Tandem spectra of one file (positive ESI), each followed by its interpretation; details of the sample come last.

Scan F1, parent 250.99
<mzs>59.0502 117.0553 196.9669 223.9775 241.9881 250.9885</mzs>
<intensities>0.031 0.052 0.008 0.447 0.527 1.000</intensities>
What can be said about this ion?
Likely inorganic or metal-containing ion. Elutes at 151 s.

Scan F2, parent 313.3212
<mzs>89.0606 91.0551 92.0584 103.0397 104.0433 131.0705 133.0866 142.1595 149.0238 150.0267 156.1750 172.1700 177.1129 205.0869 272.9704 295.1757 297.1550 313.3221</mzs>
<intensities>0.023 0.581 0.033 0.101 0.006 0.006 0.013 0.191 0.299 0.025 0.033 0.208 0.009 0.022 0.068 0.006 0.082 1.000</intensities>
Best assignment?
By mass alone: 156.1750 C10H22N+, 142.1595 C9H20N+, 103.0397 C4H7O3+, 91.0551 C7H7+. Often a marker: 91.0551 (benzyl or tropylium); isomers are possible. Formula: undetermined. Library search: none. Elutes at 155 s.

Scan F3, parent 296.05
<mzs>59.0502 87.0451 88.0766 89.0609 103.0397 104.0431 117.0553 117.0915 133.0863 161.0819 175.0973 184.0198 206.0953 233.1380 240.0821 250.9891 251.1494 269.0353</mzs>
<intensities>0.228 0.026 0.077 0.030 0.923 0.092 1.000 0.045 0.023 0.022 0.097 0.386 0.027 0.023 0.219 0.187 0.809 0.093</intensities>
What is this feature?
By mass alone: 117.0553 C5H9O3+, 103.0397 C4H7O3+, 88.0766 C4H10NO+. Formula: undetermined. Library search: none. Elutes at 156 s.

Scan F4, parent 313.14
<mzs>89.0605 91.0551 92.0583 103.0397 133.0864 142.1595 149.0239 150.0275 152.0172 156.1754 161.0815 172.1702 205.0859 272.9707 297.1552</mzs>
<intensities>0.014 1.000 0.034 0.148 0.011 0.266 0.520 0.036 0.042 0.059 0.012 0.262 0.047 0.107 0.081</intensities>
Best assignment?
By mass alone: 103.0397 C4H7O3+, 91.0551 C7H7+. Often a marker: 91.0551 (benzyl or tropylium); isomers are possible. Formula: undetermined. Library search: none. Elutes at 157 s.

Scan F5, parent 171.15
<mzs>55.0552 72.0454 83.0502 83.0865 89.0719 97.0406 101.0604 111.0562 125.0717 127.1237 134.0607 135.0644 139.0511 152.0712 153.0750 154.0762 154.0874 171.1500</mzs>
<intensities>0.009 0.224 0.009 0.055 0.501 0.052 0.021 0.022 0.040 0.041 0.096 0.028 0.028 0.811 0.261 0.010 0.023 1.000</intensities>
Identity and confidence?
By mass alone: 127.1237 C7H15N2+, 89.0719 C3H9N2O+, 83.0865 C6H11+. Formula: undetermined. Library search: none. Elutes at 160 s.

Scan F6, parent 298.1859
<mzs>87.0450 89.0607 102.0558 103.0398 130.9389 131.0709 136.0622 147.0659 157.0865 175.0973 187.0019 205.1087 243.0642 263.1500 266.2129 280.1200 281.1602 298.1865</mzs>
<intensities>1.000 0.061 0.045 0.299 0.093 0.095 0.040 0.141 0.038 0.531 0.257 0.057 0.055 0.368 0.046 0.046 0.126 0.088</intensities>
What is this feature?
By mass alone: 89.0607 C4H9O2+, 87.0450 C4H7O2+. Formula: undetermined. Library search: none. Elutes at 160 s.

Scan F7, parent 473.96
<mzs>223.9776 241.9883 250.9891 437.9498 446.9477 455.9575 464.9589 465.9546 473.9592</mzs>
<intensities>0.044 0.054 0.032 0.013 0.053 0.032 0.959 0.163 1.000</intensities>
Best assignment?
Likely inorganic or metal-containing ion. Elutes at 161 s.

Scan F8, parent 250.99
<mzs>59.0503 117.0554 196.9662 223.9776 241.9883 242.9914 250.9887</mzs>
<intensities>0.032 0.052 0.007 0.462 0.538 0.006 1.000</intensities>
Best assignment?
Likely inorganic or metal-containing ion. Elutes at 162 s.

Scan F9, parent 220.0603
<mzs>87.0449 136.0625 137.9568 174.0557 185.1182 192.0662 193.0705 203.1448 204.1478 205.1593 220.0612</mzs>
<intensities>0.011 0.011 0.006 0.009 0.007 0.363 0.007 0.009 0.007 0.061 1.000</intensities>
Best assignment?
Formula: undetermined. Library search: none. Elutes at 162 s.

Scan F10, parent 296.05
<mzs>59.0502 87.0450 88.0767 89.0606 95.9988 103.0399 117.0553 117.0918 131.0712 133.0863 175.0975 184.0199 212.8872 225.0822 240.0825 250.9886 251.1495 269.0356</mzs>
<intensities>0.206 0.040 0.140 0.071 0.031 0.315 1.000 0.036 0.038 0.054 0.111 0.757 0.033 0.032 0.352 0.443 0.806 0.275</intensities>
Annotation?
By mass alone: 117.0553 C5H9O3+, 103.0399 C4H7O3+, 89.0606 C4H9O2+. Formula: undetermined. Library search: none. Elutes at 166 s.

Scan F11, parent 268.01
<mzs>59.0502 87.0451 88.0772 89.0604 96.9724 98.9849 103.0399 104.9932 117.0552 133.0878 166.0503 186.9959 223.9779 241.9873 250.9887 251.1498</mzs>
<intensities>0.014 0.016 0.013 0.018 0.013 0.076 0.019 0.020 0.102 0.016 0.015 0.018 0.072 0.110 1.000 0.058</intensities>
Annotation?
Likely inorganic or metal-containing ion. Elutes at 167 s.

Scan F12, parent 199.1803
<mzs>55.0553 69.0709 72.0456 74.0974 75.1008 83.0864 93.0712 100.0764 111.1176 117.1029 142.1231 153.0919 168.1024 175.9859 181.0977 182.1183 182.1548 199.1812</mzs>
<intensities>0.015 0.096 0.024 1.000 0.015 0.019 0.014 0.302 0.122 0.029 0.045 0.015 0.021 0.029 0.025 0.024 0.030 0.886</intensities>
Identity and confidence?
By mass alone: 111.1176 C8H15+, 100.0764 C5H10NO+. Formula: undetermined. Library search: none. Elutes at 169 s.

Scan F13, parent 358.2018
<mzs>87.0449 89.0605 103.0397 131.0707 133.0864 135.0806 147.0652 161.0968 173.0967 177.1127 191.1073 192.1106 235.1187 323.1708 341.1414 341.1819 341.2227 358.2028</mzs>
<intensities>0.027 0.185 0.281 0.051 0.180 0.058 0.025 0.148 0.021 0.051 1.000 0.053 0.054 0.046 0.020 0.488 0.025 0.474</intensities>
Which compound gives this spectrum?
By mass alone: 133.0864 C6H13O3+, 131.0707 C6H11O3+, 103.0397 C4H7O3+, 89.0605 C4H9O2+. Often a marker: 133.0864 (polyethylene glycol unit), 89.0605 (polyethylene glycol unit); isomers are possible. Formula: undetermined. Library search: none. Elutes at 170 s.

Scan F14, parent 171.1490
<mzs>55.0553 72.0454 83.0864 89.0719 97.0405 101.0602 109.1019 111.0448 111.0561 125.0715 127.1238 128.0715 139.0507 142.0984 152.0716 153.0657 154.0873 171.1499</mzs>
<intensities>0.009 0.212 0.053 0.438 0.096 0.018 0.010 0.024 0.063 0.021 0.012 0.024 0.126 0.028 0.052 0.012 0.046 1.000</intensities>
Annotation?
By mass alone: 89.0719 C3H9N2O+, 83.0864 C6H11+. Formula: undetermined. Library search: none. Elutes at 170 s.

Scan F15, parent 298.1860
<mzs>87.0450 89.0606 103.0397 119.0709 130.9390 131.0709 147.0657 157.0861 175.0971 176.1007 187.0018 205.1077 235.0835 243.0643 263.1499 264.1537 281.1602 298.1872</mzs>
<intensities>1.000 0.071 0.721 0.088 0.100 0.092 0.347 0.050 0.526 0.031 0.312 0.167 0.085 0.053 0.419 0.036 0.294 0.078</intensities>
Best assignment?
By mass alone: 119.0709 C5H11O3+, 89.0606 C4H9O2+, 87.0450 C4H7O2+. Formula: undetermined. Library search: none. Elutes at 171 s.

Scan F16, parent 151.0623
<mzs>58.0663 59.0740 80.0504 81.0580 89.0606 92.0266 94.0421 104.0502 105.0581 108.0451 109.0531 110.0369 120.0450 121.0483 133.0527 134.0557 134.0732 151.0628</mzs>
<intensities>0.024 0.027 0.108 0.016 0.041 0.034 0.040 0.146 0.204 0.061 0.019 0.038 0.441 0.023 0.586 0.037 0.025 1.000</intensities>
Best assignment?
By mass alone: 108.0451 C6H6NO+, 104.0502 C7H6N+, 89.0606 C4H9O2+, 80.0504 C5H6N+. Formula: undetermined. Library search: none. Elutes at 172 s.

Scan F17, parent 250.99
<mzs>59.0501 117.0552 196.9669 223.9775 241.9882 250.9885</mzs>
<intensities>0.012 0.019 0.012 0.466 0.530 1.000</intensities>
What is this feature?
Likely inorganic or metal-containing ion. Elutes at 173 s.

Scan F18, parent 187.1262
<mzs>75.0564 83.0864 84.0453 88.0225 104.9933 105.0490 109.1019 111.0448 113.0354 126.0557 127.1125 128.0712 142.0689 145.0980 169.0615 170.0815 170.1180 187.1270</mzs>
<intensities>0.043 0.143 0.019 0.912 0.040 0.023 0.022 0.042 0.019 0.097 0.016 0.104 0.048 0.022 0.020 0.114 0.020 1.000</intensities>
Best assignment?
By mass alone: 83.0864 C6H11+. Formula: undetermined. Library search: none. Elutes at 174 s.

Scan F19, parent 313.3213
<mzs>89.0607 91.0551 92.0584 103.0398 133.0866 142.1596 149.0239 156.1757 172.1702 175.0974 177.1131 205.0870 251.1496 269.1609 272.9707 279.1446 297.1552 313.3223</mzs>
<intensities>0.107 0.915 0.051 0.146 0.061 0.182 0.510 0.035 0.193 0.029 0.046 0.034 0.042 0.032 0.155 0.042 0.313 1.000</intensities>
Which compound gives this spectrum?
By mass alone: 172.1702 C10H22NO+, 142.1596 C9H20N+, 103.0398 C4H7O3+, 91.0551 C7H7+, 89.0607 C4H9O2+. Often a marker: 91.0551 (benzyl or tropylium); isomers are possible. Formula: undetermined. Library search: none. Elutes at 177 s.

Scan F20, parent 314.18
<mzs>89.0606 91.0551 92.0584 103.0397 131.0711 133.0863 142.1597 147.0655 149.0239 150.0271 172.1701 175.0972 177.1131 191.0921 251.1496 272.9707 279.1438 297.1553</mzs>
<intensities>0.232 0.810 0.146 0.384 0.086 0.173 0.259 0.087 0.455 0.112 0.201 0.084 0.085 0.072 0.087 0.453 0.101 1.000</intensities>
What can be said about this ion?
Likely magnesium adduct ion: MgC12H26N4O4+. Elutes at 179 s.

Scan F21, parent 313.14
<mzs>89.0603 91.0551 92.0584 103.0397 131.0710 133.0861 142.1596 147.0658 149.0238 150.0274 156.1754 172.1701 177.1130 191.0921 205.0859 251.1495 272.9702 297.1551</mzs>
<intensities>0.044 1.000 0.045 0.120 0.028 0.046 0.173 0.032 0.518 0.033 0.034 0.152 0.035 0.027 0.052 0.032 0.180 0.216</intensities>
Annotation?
By mass alone: 103.0397 C4H7O3+, 91.0551 C7H7+. Often a marker: 91.0551 (benzyl or tropylium); isomers are possible. Formula: undetermined. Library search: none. Elutes at 180 s.

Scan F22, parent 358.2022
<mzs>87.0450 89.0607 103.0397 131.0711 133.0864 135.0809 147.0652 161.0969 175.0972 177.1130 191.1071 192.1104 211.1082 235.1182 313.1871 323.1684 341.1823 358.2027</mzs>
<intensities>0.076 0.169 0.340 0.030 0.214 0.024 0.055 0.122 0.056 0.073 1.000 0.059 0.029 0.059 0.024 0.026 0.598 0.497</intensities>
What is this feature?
By mass alone: 133.0864 C6H13O3+, 103.0397 C4H7O3+, 89.0607 C4H9O2+, 87.0450 C4H7O2+. Often a marker: 133.0864 (polyethylene glycol unit), 89.0607 (polyethylene glycol unit); isomers are possible. Formula: undetermined. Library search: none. Elutes at 181 s.

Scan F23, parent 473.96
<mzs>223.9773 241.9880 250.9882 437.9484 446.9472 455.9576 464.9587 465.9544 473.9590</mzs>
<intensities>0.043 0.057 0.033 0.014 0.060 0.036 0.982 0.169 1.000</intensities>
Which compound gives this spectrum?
Likely inorganic or metal-containing ion. Elutes at 183 s.

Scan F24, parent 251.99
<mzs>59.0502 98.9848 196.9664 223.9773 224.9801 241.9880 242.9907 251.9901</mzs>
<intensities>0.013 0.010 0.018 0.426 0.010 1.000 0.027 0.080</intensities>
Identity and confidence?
Likely inorganic or metal-containing ion. Elutes at 184 s.

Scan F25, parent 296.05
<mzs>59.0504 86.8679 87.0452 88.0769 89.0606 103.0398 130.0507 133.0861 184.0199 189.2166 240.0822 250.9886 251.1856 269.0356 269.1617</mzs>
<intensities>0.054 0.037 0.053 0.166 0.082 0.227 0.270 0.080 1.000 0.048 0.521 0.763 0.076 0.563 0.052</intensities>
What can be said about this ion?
By mass alone: 130.0507 C5H8NO3+, 103.0398 C4H7O3+, 89.0606 C4H9O2+. Formula: undetermined. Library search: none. Elutes at 187 s.

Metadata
Organism or sample type: Avena barbata
Acquired on: Q Exactive
Preparation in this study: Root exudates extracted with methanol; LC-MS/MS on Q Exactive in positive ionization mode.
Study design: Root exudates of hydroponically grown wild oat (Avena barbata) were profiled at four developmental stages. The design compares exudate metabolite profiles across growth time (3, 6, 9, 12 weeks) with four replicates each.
Time: 12 weeks
Method: positive mode, MS/MS, Q Exactive
Setting: hydroponic culture
Material: root exudate
Extract: methanol
Data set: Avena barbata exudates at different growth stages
